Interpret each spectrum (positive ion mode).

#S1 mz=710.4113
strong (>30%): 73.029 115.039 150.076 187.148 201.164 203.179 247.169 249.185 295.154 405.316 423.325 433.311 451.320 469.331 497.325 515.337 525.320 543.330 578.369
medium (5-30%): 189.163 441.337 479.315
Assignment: Best ion formula, uncertain: C37H60NO12+. Confidence 0.81. Retention time: 6.9 min.
Fragment ions: m/z 73.029 C3H5O2+; m/z 115.039 C5H7O3+; m/z 150.076 C5H12NO4+; m/z 203.179 C15H23+; m/z 247.169 C16H23O2+; m/z 249.185 C16H25O2+; m/z 295.154 C16H23O5+; m/z 405.316 C29H41O+; m/z 423.325 C29H43O2+; m/z 441.337 C29H45O3+; m/z 451.320 C30H43O3+; m/z 469.331 C30H45O4+; m/z 497.325 C31H45O5+; m/z 515.337 C31H47O6+; m/z 543.330 C32H47O7+; m/z 578.369 C32H52NO8+

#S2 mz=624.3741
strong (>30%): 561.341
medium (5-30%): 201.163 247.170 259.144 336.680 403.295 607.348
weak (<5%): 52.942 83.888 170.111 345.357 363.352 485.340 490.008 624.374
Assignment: Precursor loses NH3 to 607.348. Retention time: 6.9 min.

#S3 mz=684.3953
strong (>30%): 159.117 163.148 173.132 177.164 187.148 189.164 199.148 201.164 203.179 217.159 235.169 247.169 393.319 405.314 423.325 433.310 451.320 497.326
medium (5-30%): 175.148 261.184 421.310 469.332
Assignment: Best ion formula, uncertain: C35H58NO12+. This ion alone may not settle the call. Confidence 0.76. Retention time: 7.1 min.
Fragment ions: m/z 159.117 C12H15+; m/z 199.148 C15H19+; m/z 203.179 C15H23+; m/z 217.159 C15H21O+; m/z 235.169 C15H23O2+; m/z 247.169 C16H23O2+; m/z 261.184 C17H25O2+; m/z 423.325 C29H43O2+; m/z 469.332 C30H45O4+

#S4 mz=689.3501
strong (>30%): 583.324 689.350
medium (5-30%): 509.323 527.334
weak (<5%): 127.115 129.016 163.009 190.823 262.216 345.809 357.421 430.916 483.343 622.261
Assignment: C35H54NaO12+; most likely C35H54O12 as [M+Na]+. No structure assigned. Confidence 0.72. Retention time: 7.1 min.
Fragment ions: m/z 129.016 C3H6NaO4+; m/z 483.343 C29H48NaO4+; m/z 509.323 C30H46NaO5+; m/z 527.334 C30H48NaO6+; m/z 583.324 C32H48NaO8+; m/z 689.350 C35H54NaO12+ precursor

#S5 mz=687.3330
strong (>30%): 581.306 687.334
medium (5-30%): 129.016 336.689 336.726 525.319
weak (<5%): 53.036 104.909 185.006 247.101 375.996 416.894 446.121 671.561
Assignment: Best ion formula, uncertain: C35H52NaO12+. This scan alone may not settle the call. Confidence 0.72. Retention time: 7.2 min.
Fragment ions: m/z 129.016 C3H6NaO4+; m/z 185.006 C5H6NaO6+; m/z 581.306 C32H46NaO8+; m/z 687.334 C35H52NaO12+ precursor

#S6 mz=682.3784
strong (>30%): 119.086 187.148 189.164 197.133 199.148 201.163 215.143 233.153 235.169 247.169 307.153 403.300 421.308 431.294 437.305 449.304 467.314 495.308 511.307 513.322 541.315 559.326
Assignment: Best ion formula, uncertain: C35H56NO12+. This ion alone may not settle the call. Confidence 0.72. Retention time: 7.2 min.
Fragment ions: m/z 119.086 C9H11+; m/z 197.133 C15H17+; m/z 199.148 C15H19+; m/z 215.143 C15H19O+; m/z 233.153 C15H21O2+; m/z 235.169 C15H23O2+; m/z 247.169 C16H23O2+; m/z 307.153 C17H23O5+; m/z 421.308 C29H41O2+; m/z 437.305 C29H41O3+; m/z 467.314 C30H43O4+; m/z 513.322 C31H45O6+; m/z 541.315 C32H45O7+; m/z 559.326 C32H47O8+

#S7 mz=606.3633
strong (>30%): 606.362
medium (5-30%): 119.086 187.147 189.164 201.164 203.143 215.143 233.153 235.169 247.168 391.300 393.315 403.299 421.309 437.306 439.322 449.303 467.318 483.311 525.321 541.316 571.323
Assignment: Small ions: 119.086 C9H11+. Retention time: 7.5 min.

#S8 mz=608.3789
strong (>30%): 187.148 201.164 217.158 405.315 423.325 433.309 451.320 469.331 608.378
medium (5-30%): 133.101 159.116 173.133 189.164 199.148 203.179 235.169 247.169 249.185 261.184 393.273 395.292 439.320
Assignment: Small ions: 159.116 C12H15+, 133.101 C10H13+. Retention time: 7.5 min.

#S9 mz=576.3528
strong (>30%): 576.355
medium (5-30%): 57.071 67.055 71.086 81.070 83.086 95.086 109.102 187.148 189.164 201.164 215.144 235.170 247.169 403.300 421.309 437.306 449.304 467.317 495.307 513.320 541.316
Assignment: Best ion formula, uncertain: C32H50NO8+. Confidence 0.58. Retention time: 7.7 min.
Fragment ions: m/z 57.071 C4H9+; m/z 67.055 C5H7+; m/z 71.086 C5H11+; m/z 81.070 C6H9+; m/z 83.086 C6H11+; m/z 95.086 C7H11+; m/z 109.102 C8H13+; m/z 215.144 C15H19O+; m/z 235.170 C15H23O2+; m/z 247.169 C16H23O2+; m/z 403.300 C29H39O+; m/z 421.309 C29H41O2+; m/z 437.306 C29H41O3+; m/z 449.304 C30H41O3+; m/z 467.317 C30H43O4+; m/z 513.320 C31H45O6+ loss of CH5NO2; m/z 541.316 C32H45O7+ loss of H2O + NH3; m/z 576.355 C32H50NO8+ precursor

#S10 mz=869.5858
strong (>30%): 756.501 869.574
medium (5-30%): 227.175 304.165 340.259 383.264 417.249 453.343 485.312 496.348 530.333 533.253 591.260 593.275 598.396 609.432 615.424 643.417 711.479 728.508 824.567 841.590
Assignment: Precursor loses CO to 841.590, CH3NO to 824.567. Retention time: 7.7 min.

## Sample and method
Sample origin: Synsepalum dulcificum
Instrument: Orbitrap Fusion
Sample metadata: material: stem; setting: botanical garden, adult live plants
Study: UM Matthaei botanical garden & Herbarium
